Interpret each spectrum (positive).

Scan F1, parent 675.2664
442.199 ... 101
469.188 ... 138
513.177 ... 165
514.183 ... 64
557.240 ... 999
588.260 ... 199 <C34H38NO8+ loss of CHN3O2>
615.247 ... 256 <C33H35N4O8+ loss of C2H4O2>
616.248 ... 382
643.241 ... 350 <C34H35N4O9+ loss of CH4O>
675.265 ... 88 <C35H39N4O10+ precursor>
ID: Tentative composition C35H39N4O10+. Confidence 0.51. It comes off at 6.6 min.

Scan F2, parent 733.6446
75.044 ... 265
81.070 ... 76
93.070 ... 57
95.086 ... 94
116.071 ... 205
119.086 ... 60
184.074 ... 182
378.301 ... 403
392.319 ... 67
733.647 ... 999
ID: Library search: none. Candidate ion formulas, none certain: C45H85N2O5+ (score 0.26, explains 100%). By mass alone: 119.086 C9H11+, 116.071 C5H10NO2+, 95.086 C7H11+, 93.070 C7H9+, 81.070 C6H9+, 75.044 C3H7O2+. It comes off at 6.9 min.

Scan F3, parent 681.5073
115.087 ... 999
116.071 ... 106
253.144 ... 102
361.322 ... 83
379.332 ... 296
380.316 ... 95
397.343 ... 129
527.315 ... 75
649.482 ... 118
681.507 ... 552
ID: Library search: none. Candidate ion formulas, none certain: C38H69N2O8+ (score 0.11, explains 91%). Mass differences fit CH4O to 649.482. By mass alone: 116.071 C5H10NO2+, 115.087 C5H11N2O+. It comes off at 7.1 min.

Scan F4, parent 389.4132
81.070 ... 964 <C6H9+>
83.086 ... 468 <C6H11+>
95.086 ... 999 <C7H11+>
97.101 ... 672 <C7H13+>
109.101 ... 681 <C8H13+>
111.117 ... 333 <C8H15+>
121.032 ... 350
123.117 ... 305 <C9H15+>
149.024 ... 128
389.414 ... 405 <C28H53+ precursor>
ID: Tentative composition C28H53+. Confidence 0.65. It comes off at 7.2 min.

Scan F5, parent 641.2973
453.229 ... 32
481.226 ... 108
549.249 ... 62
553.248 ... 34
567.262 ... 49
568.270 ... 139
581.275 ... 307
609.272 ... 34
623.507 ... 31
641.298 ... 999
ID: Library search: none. No formula scored well. Mass differences fit CH4O to 609.272, C2H4O2 to 581.275. It comes off at 7.5 min.

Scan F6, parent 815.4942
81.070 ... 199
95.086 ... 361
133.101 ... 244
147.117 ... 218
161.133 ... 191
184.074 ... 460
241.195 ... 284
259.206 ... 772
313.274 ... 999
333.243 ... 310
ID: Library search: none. No formula scored well. By mass alone: 161.133 C12H17+, 147.117 C11H15+, 133.101 C10H13+, 95.086 C7H11+, 81.070 C6H9+. It comes off at 7.3 min.

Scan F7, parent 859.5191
127.037 ... 11
188.068 ... 79 <C9H11NNaO2+>
240.121 ... 164 <C10H19NNaO4+>
325.153 ... 63
387.189 ... 302
495.319 ... 123
513.330 ... 12
652.430 ... 19
660.401 ... 9
859.519 ... 999 <C47H72N4NaO9+ precursor>
ID: Likely formula C47H72N4O9 ([M+Na]+, ion C47H72N4NaO9+). This ion alone may not settle the call. Confidence 0.89. It comes off at 7.4 min.

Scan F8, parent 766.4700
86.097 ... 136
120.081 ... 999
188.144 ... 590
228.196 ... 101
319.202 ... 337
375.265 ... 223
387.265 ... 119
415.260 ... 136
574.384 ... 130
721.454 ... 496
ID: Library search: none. No formula scored well. By mass alone: 120.081 C8H10N+, 86.097 C5H12N+. It comes off at 6.9 min.

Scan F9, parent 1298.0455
81.070 ... 375 <C6H9+>
83.086 ... 358 <C6H11+>
95.086 ... 506 <C7H11+>
97.101 ... 546 <C7H13+>
109.101 ... 384 <C8H13+>
111.117 ... 306 <C8H15+>
415.431 ... 512 <C30H55+>
433.440 ... 999 <C30H57O+>
451.451 ... 300 <C30H59O2+>
487.472 ... 457 <C30H63O4+>
ID: Tentatively 1-(O-glucopyranosyl)-(1,3R,27S,29R)-triacontanetetrol, CC(O)CC(O)CCCCCCCCCCCCCCCCCCCCCCCC(O)CCOC1OC(CO)C(O)C(O)C1O or a related isomer (C36H72O9, [2M+H]+). This ion alone may not settle the call. Confidence 0.50. It comes off at 6.6 min.

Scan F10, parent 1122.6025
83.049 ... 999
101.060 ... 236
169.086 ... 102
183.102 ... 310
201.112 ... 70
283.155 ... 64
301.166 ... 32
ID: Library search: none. No formula scored well. By mass alone: 101.060 C5H9O2+, 83.049 C5H7O+. It comes off at 6.9 min.

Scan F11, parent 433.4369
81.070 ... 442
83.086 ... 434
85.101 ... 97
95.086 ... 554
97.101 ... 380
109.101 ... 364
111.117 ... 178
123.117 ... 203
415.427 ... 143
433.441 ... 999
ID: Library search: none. No formula scored well. Mass differences fit H2O to 415.427. By mass alone: 123.117 C9H15+, 111.117 C8H15+, 109.101 C8H13+, 97.101 C7H13+, 95.086 C7H11+, 85.101 C6H13+, 83.086 C6H11+, 81.070 C6H9+. It comes off at 6.6 min.

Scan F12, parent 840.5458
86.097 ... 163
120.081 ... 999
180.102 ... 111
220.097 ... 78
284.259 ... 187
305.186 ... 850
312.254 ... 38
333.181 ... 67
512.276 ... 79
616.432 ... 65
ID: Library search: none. No formula scored well. By mass alone: 120.081 C8H10N+, 86.097 C5H12N+. It comes off at 7.5 min.

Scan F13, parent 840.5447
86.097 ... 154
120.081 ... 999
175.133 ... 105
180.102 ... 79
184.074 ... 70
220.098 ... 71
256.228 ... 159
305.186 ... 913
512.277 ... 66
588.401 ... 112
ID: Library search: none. No formula scored well. By mass alone: 120.081 C8H10N+, 86.097 C5H12N+. It comes off at 6.7 min.

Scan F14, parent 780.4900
120.081 ... 999 <C8H10N+>
174.128 ... 353 <C12H16N+>
188.144 ... 285 <C13H18N+>
252.144 ... 214
319.202 ... 290 <C18H27N2O3+>
373.249 ... 130 <C22H33N2O3+>
389.280 ... 195 <C23H37N2O3+>
401.244 ... 148 <C23H33N2O4+>
516.390 ... 159
735.470 ... 404 <C42H63N4O7+ loss of CH3NO>
ID: Likely formula C43H62N4O8 ([M+NH4]+, ion C43H66N5O8+). Confidence 0.83. It comes off at 7.4 min.

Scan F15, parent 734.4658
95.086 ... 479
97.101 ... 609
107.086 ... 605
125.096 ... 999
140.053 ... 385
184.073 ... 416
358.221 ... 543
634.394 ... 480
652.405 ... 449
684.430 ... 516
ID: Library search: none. Candidate ion formulas, none certain: C41H68NO8S+ (score 0.10, explains 96%). By mass alone: 125.096 C8H13O+, 107.086 C8H11+, 97.101 C7H13+, 95.086 C7H11+. It comes off at 6.7 min.

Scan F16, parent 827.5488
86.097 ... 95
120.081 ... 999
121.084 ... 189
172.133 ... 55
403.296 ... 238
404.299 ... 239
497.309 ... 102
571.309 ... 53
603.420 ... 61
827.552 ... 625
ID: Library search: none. No formula scored well. By mass alone: 120.081 C8H10N+, 86.097 C5H12N+. It comes off at 6.7 min.

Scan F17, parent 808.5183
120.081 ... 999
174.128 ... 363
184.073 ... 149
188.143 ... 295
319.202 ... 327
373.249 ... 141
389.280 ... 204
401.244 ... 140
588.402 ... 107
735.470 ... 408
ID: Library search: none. No formula scored well. By mass alone: 174.128 C12H16N+, 120.081 C8H10N+. It comes off at 7.4 min.

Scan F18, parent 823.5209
86.097 ... 92 <C5H12N+>
120.081 ... 999 <C8H10N+>
158.118 ... 45 <C8H16NO2+>
180.102 ... 27
266.248 ... 29
284.259 ... 112 <C17H34NO2+>
333.182 ... 36
431.327 ... 330 <C26H43N2O3+>
616.432 ... 38
823.515 ... 22 <C46H71N4O9+ precursor>
ID: Tentative composition C46H71N4O9+. This ion alone may not settle the call. Confidence 0.67. It comes off at 7.1 min.

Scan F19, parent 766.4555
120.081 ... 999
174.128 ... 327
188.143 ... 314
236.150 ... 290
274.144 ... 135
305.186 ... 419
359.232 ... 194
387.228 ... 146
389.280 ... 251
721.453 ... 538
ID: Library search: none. No formula scored well. By mass alone: 174.128 C12H16N+, 120.081 C8H10N+. It comes off at 7.2 min.

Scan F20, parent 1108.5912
83.049 ... 999 <C5H7O+>
101.060 ... 255 <C5H9O2+>
169.086 ... 200 <C9H13O3+>
183.102 ... 270 <C10H15O3+>
187.097 ... 42 <C9H15O4+>
201.112 ... 50 <C10H17O4+>
269.138 ... 35
283.155 ... 31
287.150 ... 46 <C14H23O6+>
387.201 ... 23
ID: Tentative composition C53H90NO23+. Confidence 0.65. It comes off at 6.6 min.

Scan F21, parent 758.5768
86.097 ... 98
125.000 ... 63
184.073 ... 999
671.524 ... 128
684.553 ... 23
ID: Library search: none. Candidate ion formulas, none certain: C40H81NNaO10+ (score 0.22, explains 100%). By mass alone: 86.097 C5H12N+. It comes off at 7.4 min.

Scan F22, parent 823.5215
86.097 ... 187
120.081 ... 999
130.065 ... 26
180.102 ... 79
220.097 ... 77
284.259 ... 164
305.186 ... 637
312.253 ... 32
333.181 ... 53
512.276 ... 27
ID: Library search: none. No formula scored well. By mass alone: 120.081 C8H10N+, 86.097 C5H12N+. It comes off at 7.5 min.

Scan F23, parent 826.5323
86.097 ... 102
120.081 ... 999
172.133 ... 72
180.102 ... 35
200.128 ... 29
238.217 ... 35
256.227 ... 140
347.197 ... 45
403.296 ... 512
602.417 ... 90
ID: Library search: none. No formula scored well. By mass alone: 120.081 C8H10N+, 86.097 C5H12N+. It comes off at 6.6 min.

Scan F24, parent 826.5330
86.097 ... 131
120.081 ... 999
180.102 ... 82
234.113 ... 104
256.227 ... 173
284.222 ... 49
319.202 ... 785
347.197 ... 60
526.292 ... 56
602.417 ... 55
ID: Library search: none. No formula scored well. By mass alone: 120.081 C8H10N+, 86.097 C5H12N+. It comes off at 7.0 min.

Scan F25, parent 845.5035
113.021 ... 10
188.068 ... 70 <C9H11NNaO2+>
226.105 ... 164 <C9H17NNaO4+>
325.153 ... 64 <C17H22N2NaO3+>
373.174 ... 308
495.320 ... 114
513.328 ... 9
638.415 ... 15
845.504 ... 999 <C46H70N4NaO9+ precursor>
ID: Tentative composition C46H70N4NaO9+. This ion alone may not settle the call. Confidence 0.70. It comes off at 7.1 min.

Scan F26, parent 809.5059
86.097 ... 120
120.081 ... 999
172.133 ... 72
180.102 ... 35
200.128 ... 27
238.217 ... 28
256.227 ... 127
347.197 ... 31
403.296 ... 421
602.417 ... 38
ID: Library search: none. No formula scored well. By mass alone: 120.081 C8H10N+, 86.097 C5H12N+. It comes off at 6.6 min.

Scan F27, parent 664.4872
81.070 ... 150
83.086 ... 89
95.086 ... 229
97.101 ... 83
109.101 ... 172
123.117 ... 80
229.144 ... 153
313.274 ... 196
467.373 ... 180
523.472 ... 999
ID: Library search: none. No formula scored well. By mass alone: 123.117 C9H15+, 109.101 C8H13+, 97.101 C7H13+, 95.086 C7H11+, 83.086 C6H11+, 81.070 C6H9+. It comes off at 6.9 min.

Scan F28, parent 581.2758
119.086 ... 159 <C9H11+>
145.101 ... 144 <C11H13+>
157.101 ... 100 <C12H13+>
477.266 ... 266
503.244 ... 123 <C32H31N4O2+ loss of C2H6O3>
505.262 ... 181
509.292 ... 125 <C32H37N4O2+ loss of C2O3>
535.269 ... 94 <C33H35N4O3+ loss of CH2O2>
549.249 ... 249 <C33H33N4O4+ loss of CH4O>
581.276 ... 999 <C34H37N4O5+ precursor>
ID: Tentative composition C34H37N4O5+. This scan alone may not settle the call. Confidence 0.84. It comes off at 7.5 min.

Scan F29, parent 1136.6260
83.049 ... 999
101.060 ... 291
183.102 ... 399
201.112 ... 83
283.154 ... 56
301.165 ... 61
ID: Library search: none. No formula scored well. By mass alone: 101.060 C5H9O2+, 83.049 C5H7O+. It comes off at 7.2 min.

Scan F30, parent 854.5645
86.097 ... 108 <C5H12N+>
120.081 ... 999 <C8H10N+>
172.133 ... 66 <C9H18NO2+>
180.102 ... 37
200.128 ... 32
266.248 ... 41 <C17H32NO+>
284.259 ... 148 <C17H34NO2+>
347.197 ... 44 <C19H27N2O4+>
431.327 ... 514 <C26H43N2O3+>
630.448 ... 90 <C36H60N3O6+>
ID: Tentative composition C47H76N5O9+. Confidence 0.51. It comes off at 7.5 min.

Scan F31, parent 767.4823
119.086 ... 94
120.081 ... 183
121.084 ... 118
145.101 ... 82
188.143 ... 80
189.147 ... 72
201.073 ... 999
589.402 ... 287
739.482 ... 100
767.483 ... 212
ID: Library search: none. No formula scored well. By mass alone: 145.101 C11H13+, 120.081 C8H10N+, 119.086 C9H11+. It comes off at 7.5 min.

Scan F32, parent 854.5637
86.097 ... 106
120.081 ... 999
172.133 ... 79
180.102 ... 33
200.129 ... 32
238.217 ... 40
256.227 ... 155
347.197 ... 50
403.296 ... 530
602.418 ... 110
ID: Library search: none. No formula scored well. By mass alone: 172.133 C9H18NO2+, 120.081 C8H10N+, 86.097 C5H12N+. It comes off at 6.6 min.

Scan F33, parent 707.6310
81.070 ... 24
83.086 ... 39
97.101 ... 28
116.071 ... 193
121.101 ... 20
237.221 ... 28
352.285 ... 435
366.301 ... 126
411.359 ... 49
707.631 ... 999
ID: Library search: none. Candidate ion formulas, none certain: C43H83N2O5+ (score 0.43, explains 97%). By mass alone: 116.071 C5H10NO2+, 97.101 C7H13+, 83.086 C6H11+, 81.070 C6H9+. It comes off at 7.0 min.

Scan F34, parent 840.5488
86.097 ... 86 <C5H12N+>
120.081 ... 999 <C8H10N+>
158.118 ... 47 <C8H16NO2+>
180.102 ... 33
266.248 ... 34
284.259 ... 136 <C17H34NO2+>
333.181 ... 50 <C18H25N2O4+>
431.327 ... 461 <C26H43N2O3+>
616.433 ... 98 <C35H58N3O6+>
ID: Tentative composition C46H74N5O9+. Confidence 0.71. It comes off at 7.1 min.

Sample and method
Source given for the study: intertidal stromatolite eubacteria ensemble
Acquired on: Q Exactive
Preparation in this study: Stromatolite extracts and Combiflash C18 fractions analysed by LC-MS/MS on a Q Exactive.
Setting: intertidal pool
Flag: 7
Material: stromatolite
Title: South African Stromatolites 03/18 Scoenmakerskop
